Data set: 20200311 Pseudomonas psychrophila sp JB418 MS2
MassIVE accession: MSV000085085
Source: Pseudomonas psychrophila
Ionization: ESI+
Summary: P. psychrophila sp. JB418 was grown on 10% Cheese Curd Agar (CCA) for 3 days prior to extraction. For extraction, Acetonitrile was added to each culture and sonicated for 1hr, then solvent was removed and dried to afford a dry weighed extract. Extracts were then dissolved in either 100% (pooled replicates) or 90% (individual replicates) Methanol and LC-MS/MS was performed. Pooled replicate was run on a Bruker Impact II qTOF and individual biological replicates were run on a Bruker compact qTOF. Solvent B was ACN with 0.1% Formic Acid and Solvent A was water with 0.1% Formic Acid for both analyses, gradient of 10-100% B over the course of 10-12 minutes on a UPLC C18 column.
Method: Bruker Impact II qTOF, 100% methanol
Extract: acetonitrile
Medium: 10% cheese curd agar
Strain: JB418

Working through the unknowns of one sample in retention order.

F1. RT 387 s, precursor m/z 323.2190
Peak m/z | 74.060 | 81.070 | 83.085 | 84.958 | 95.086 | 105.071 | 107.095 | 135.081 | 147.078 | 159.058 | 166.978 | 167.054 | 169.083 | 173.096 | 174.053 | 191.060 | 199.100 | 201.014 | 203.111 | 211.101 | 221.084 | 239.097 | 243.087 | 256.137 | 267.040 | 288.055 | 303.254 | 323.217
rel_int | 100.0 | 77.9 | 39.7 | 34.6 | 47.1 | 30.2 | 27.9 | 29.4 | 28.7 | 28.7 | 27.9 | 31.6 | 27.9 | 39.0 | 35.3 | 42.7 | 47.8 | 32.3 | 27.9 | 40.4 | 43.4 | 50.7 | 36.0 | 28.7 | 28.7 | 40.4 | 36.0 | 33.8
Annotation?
Fragments with one fitting formula: 105.071 C8H9+, 95.086 C7H11+, 83.085 C6H11+, 81.070 C6H9+, 74.060 C3H8NO+.

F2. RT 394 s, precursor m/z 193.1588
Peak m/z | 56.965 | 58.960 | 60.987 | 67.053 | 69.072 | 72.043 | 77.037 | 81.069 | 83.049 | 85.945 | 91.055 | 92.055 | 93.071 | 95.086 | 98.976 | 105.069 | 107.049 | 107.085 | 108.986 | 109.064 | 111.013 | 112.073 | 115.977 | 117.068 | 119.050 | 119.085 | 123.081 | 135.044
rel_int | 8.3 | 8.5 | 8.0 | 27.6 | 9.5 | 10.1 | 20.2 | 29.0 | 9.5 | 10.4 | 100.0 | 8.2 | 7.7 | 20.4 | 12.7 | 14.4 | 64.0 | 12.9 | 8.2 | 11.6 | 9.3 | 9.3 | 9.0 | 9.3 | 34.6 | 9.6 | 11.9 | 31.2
ann | - | - | - | - | - | - | C6H5+ | C6H9+ | C5H7O+ | - | C7H7+ | - | - | C7H11+ loss of C6H10O | - | C8H9+ loss of C5H12O | C7H7O+ loss of C6H14 | C8H11+ loss of C5H10O | - | C7H9O+ loss of C6H12 | - | - | - | - | - | C9H11+ loss of C4H10O | C8H11O+ loss of C5H10 | -
Identity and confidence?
Likely formula C13H20O ([M+H]+, ion C13H21O+).

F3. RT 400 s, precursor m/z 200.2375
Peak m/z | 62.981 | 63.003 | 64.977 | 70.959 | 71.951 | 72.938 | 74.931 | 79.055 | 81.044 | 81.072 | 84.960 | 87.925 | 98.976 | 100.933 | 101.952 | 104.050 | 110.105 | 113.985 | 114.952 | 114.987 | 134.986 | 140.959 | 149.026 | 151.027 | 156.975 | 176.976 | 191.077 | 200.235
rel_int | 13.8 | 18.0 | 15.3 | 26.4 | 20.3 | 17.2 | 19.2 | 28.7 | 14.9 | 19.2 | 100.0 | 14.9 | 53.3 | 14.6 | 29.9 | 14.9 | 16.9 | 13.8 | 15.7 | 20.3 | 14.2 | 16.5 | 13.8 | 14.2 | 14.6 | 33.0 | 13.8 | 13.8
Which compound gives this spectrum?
Best ion formula, uncertain: C13H30N+. Much of the strong signal is not assigned to this ion.

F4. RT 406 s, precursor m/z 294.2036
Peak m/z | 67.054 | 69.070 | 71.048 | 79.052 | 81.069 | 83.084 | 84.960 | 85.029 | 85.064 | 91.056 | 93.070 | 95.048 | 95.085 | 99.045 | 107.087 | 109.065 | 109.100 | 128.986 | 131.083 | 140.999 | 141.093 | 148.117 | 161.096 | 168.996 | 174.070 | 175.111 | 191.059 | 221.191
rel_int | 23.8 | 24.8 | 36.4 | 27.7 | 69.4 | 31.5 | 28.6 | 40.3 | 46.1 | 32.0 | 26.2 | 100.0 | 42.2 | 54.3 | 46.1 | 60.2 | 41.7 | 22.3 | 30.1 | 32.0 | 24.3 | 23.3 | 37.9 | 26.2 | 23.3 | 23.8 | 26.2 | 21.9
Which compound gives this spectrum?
Fragments with one fitting formula: 99.045 C5H7O2+, 95.085 C7H11+, 93.070 C7H9+, 85.029 C4H5O2+, 83.084 C6H11+, 81.069 C6H9+, 69.070 C5H9+, 67.054 C5H7+.

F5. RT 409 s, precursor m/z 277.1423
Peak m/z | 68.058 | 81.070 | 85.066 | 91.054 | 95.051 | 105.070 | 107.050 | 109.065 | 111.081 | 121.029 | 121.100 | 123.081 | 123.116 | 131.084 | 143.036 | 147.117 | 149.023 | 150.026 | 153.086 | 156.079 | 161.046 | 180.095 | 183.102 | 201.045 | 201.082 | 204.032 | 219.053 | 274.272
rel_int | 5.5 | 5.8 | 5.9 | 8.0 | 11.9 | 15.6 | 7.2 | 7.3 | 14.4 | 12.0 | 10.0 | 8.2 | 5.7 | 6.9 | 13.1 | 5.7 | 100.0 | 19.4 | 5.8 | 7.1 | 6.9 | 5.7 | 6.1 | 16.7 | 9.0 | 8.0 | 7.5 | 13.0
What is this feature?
Fragments with one fitting formula: 147.117 C11H15+, 123.081 C8H11O+, 107.050 C7H7O+, 105.070 C8H9+, 91.054 C7H7+, 85.066 C5H9O+, 81.070 C6H9+. Candidate ion formulas, none certain: C16H21O4+ (54% of fragment height).

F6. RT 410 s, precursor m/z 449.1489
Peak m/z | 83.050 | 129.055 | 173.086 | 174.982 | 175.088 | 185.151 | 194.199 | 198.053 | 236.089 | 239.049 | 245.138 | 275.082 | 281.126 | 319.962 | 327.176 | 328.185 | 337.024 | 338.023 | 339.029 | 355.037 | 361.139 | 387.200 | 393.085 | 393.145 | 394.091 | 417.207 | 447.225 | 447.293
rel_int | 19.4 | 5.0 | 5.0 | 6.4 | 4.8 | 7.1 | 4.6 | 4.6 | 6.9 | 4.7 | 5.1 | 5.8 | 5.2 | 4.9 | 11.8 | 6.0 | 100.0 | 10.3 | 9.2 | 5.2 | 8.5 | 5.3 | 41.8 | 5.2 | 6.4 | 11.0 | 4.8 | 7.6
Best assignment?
Precursor loses C4H8 to 393.085. Fragments with one fitting formula: 129.055 C6H9O3+, 83.050 C5H7O+. Candidate ion formulas, none certain: C20H25N4O6S+ (71% of fragment height).

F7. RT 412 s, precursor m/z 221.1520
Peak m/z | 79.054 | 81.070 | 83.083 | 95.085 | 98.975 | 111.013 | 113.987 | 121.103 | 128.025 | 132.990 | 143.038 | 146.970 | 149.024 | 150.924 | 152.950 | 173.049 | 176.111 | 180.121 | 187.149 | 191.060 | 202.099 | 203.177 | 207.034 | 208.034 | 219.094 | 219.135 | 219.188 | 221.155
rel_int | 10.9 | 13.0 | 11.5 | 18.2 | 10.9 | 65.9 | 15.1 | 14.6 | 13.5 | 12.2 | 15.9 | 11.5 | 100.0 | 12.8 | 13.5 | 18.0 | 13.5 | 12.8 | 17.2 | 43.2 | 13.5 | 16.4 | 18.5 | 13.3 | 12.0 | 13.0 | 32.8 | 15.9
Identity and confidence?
Fragments with one fitting formula: 81.070 C6H9+, 79.054 C6H7+.

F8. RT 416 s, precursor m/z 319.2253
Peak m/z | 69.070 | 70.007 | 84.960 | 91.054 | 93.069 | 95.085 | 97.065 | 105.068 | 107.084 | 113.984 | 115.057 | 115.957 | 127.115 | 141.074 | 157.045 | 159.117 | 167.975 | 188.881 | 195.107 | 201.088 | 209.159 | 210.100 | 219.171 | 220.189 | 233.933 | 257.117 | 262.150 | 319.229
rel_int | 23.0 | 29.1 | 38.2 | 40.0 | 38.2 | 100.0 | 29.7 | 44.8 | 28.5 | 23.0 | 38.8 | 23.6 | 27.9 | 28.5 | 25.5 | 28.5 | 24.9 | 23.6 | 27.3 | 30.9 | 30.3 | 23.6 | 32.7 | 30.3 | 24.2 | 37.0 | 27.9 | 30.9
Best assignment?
Fragments with one fitting formula: 159.117 C12H15+, 97.065 C6H9O+, 95.085 C7H11+, 91.054 C7H7+, 69.070 C5H9+. Possible markers: 91.054 (benzyl or tropylium).

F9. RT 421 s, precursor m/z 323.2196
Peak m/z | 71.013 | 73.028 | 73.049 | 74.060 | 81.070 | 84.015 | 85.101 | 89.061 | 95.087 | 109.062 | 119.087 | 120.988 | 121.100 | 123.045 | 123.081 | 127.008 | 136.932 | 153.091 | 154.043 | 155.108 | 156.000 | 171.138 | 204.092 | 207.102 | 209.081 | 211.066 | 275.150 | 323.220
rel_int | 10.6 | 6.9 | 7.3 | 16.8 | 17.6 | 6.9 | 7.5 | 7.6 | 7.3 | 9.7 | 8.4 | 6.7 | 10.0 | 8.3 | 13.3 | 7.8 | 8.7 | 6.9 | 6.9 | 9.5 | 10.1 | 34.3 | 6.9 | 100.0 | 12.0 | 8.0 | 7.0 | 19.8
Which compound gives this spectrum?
Best ion formula, uncertain: C14H31N2O6+. The call may need more than this one scan. Much of the strong signal is not assigned to this ion.

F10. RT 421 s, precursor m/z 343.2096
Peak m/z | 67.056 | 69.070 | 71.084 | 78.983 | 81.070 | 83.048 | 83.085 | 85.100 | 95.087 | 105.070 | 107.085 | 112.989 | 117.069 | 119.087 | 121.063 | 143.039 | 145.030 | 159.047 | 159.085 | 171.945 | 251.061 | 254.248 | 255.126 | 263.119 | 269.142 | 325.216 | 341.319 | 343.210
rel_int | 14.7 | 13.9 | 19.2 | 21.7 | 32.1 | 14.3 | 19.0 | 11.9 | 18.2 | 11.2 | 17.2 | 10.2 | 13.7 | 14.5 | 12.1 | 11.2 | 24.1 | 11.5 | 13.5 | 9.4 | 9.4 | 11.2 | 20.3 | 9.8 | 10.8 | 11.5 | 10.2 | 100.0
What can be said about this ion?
Fragments with one fitting formula: 107.085 C8H11+, 105.070 C8H9+, 85.100 C6H13+, 83.085 C6H11+, 81.070 C6H9+, 71.084 C5H11+, 69.070 C5H9+.

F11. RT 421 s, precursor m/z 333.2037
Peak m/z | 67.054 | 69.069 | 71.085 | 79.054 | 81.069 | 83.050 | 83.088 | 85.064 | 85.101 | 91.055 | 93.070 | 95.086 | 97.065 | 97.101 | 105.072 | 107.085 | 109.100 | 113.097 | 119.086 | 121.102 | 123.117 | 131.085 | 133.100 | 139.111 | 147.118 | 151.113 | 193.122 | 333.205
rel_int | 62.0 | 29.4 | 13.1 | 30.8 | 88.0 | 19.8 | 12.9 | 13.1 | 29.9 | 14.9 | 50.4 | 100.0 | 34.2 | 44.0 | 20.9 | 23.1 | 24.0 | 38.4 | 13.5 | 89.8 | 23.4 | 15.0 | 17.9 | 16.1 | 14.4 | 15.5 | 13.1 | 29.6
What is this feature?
Fragments with one fitting formula: 147.118 C11H15+, 131.085 C10H11+, 123.117 C9H15+, 121.102 C9H13+, 119.086 C9H11+, 113.097 C7H13O+, 109.100 C8H13+, 107.085 C8H11+, 97.101 C7H13+, 97.065 C6H9O+, 95.086 C7H11+, 93.070 C7H9+, 91.055 C7H7+, 85.101 C6H13+, 83.050 C5H7O+, 81.069 C6H9+, 79.054 C6H7+, 71.085 C5H11+, 69.069 C5H9+, 67.054 C5H7+. Candidate ion formulas, none certain: C18H30NaO4+ (93% of fragment height).

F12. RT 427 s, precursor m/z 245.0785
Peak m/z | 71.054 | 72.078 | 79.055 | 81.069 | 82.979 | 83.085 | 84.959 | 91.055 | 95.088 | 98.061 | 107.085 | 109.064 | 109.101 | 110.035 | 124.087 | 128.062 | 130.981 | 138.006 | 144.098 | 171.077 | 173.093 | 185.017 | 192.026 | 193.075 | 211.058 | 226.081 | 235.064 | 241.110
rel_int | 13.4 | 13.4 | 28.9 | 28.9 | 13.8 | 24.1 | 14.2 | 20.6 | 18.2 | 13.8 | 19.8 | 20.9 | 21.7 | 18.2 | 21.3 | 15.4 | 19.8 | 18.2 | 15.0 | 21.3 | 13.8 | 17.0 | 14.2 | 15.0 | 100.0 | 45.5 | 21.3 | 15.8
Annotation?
Likely formula C12H14O4 ([M+Na]+, ion C12H14NaO4+). Much of the strong signal is not assigned to this ion.

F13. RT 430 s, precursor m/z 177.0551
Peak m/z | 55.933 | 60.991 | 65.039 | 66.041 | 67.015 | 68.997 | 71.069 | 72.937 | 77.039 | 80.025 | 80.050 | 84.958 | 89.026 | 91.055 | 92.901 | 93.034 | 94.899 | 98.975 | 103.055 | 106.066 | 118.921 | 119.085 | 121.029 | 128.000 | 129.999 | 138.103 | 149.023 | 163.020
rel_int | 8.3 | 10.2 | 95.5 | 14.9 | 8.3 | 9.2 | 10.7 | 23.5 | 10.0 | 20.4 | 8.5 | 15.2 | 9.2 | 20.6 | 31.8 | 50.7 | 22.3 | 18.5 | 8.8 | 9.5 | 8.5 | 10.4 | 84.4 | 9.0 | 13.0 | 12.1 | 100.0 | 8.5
ann | - | CHO3+ | C5H5+ | - | - | C3HO2+ | - | - | C6H5+ | C5H4O+• | - | - | - | C7H7+ loss of C3H2O3 | - | C6H5O+ loss of C4H4O2 | - | - | C8H7+ loss of C2H2O3 | - | - | - | C7H5O2+ loss of C3H4O | - | - | - | C8H5O3+ loss of C2H4 | -
What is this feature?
Likely formula C10H8O3 ([M+H]+, ion C10H9O3+).

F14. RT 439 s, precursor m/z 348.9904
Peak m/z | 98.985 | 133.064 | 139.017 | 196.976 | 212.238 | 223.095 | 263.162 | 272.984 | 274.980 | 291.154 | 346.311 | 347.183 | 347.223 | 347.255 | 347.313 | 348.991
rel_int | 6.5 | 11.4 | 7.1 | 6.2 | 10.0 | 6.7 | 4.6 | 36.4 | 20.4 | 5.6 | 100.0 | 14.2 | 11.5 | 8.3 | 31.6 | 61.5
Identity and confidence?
Best ion formula, uncertain: C9H18Cl3NaO4P+. This ion alone may not settle the call. Much of the strong signal is not assigned to this ion.

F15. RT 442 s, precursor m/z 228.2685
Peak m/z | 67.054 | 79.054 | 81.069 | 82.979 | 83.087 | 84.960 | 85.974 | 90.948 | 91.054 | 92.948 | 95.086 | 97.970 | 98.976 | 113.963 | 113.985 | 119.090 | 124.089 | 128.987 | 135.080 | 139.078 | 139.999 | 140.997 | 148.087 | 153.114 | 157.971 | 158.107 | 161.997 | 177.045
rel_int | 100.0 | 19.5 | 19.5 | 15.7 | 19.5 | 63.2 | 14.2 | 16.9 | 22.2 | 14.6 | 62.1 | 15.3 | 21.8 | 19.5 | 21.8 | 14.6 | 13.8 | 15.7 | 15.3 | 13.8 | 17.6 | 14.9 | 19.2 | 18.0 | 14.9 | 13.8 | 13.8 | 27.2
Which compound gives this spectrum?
Best ion formula, uncertain: C15H34N+. Much of the strong signal is not assigned to this ion.

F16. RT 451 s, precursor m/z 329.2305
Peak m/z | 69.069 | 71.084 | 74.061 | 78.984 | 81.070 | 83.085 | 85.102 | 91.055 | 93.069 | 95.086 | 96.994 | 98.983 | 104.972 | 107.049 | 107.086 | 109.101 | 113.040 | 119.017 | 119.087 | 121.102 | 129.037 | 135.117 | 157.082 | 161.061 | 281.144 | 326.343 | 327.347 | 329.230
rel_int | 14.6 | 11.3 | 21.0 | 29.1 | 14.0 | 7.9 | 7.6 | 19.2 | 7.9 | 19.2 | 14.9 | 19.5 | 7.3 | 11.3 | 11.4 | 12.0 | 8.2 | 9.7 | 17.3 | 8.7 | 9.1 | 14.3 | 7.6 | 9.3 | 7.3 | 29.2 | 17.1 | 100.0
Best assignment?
Fragments with one fitting formula: 135.117 C10H15+, 121.102 C9H13+, 109.101 C8H13+, 107.086 C8H11+, 95.086 C7H11+, 93.069 C7H9+, 91.055 C7H7+, 83.085 C6H11+, 81.070 C6H9+, 74.061 C3H8NO+, 69.069 C5H9+. Possible markers: 91.055 (benzyl or tropylium).

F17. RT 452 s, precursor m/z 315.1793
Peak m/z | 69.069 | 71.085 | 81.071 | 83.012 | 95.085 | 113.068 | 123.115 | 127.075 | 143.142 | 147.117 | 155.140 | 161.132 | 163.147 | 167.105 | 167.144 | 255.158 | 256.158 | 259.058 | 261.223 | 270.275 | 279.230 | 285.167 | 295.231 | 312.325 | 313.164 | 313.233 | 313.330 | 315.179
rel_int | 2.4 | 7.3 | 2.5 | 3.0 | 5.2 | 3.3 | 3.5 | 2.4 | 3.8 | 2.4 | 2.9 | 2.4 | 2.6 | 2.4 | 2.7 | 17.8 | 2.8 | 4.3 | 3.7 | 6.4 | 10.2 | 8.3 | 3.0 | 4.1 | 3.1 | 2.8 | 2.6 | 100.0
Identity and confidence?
Precursor loses C2H4O2 to 255.158. Fragments with one fitting formula: 161.132 C12H17+, 147.117 C11H15+, 95.085 C7H11+, 81.071 C6H9+, 71.085 C5H11+, 69.069 C5H9+.

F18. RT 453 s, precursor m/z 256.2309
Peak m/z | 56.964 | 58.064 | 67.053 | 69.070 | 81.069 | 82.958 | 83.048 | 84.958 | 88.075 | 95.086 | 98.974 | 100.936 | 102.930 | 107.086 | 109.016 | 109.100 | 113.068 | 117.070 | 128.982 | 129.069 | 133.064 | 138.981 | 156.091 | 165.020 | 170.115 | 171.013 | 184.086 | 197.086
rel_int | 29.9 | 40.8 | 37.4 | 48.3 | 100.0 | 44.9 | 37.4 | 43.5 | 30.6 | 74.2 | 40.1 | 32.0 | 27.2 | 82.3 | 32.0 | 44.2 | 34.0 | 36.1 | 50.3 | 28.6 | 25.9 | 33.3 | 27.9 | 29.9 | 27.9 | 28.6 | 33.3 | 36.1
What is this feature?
No confident match or formula.

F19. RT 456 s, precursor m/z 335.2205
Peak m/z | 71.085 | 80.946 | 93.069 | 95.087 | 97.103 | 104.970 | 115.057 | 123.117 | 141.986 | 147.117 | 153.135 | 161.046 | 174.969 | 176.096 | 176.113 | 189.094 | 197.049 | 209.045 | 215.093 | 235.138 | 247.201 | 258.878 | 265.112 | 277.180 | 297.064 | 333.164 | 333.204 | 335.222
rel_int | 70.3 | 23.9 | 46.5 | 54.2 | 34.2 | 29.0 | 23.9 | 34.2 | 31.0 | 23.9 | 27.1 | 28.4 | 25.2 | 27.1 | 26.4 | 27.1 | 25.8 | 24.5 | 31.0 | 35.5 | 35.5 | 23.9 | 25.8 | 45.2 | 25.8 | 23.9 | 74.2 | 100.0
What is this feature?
Best ion formula, uncertain: C20H31O4+. Much of the strong signal is not assigned to this ion.
